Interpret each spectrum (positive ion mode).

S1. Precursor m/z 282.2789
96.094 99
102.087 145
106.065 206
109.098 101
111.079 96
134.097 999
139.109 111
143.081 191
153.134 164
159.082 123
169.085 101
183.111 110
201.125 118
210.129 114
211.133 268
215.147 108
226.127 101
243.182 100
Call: Best ion formula, uncertain: C18H36NO+. Retention time: 7.0 min.

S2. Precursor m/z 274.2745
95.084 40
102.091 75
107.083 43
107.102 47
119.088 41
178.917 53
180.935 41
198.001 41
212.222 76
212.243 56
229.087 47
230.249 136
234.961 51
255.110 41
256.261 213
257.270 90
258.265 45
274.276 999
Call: Best ion formula, uncertain: C16H36NO2+. Retention time: 10.0 min.

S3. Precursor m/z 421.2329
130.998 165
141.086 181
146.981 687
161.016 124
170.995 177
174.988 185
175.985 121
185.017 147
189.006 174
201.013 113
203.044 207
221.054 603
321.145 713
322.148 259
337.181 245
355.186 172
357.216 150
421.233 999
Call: [M+Na]+ of C18H39O7P, probably Tri(butoxyethyl)phosphate, CCCCOCCOP(=O)(OCCOCCCC)OCCOCCCC. Class: Organic phosphoric acids and derivatives. Estimated probability 0.77. Retention time: 10.5 min.
Candidates for C18H39O7P [M+Na]+, with the chance of each: Tri(butoxyethyl)phosphate, CCCCOCCOP(=O)(OCCOCCCC)OCCOCCCC (77%); tris[2-(2-methylpropoxy)ethyl] phosphate, CC(C)COCCOP(=O)(OCCOCC(C)C)OCCOCC(C)C (6%); tris(6-hydroxyhexyl) phosphate, O=P(OCCCCCCO)(OCCCCCCO)OCCCCCCO (3%); other (14%)
Peak formulas, by exact mass: 421.233: C18H39NaO7P+ precursor; 357.216: C17H35NaO4P+ loss of CH2O2 + H2O; 355.186: C15H32O7P+ loss of C3H7Na; 337.181: C15H30O6P+ loss of C3H9NaO; 321.145: C12H27NaO6P+ loss of C6H12O; 203.044: C6H13NaO4P+; 146.981: C2H5NaO4P+

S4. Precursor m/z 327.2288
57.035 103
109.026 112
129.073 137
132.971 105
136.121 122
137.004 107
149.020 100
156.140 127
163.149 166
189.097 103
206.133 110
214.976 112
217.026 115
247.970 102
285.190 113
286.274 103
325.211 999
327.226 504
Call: Small ions: 163.149 C12H19+, 57.035 C3H5O+. Retention time: 10.6 min.

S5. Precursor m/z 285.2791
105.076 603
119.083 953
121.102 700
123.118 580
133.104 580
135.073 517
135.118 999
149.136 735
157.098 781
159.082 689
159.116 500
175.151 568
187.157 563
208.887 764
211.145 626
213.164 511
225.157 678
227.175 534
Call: Best ion formula, uncertain: C18H37O2+. Some main peaks are unassigned, so the spectrum may be mixed. Retention time: 10.8 min.

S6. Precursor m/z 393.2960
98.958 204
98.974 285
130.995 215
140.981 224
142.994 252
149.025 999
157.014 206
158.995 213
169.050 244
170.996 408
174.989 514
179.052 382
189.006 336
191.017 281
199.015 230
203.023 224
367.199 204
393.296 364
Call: No confident match or formula. Retention time: 11.0 min.

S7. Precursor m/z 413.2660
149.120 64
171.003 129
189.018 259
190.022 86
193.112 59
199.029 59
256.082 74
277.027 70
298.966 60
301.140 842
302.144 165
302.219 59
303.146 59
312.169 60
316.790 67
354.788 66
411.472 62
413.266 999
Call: [M+Na]+ of C24H38O4; a weak lead is Diisooctyl phthalate, CC(C)CCCCCOC(=O)c1ccccc1C(=O)OCCCCCC(C)C or something close to it. Class: Benzene and substituted derivatives. Estimated probability 0.55. Retention time: 11.1 min.
Candidates for C24H38O4 [M+Na]+, with the chance of each: Dioctyl Phthalate, CCCCCCCCOC(=O)c1ccccc1C(=O)OCCCCCCCC (30%); Diisooctyl phthalate, CC(C)CCCCCOC(=O)c1ccccc1C(=O)OCCCCCC(C)C (13%); CCCCCCC(C)OC(=O)c1ccccc1C(=O)OC(C)CCCCCC (7%); 2-O-(2-ethylhexyl) 1-O-octyl benzene-1,2-dicarboxylate, CCCCCCCCOC(=O)c1ccccc1C(=O)OCC(CC)CCCC (5%); other (45%)
Peak formulas, by exact mass: 413.266: C24H38NaO4+ precursor; 301.140: C16H22NaO4+ loss of C8H16

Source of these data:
Organism: Homo sapiens
Mass spectrometer: maXis
Study design: MS/MS data were collected from human stool samples in a time course study.
Material: stool
Method: maXis instrument, MS/MS
Study: Human Stool Study from Human Stool
Tags: Human, Time Course, Stool
MassIVE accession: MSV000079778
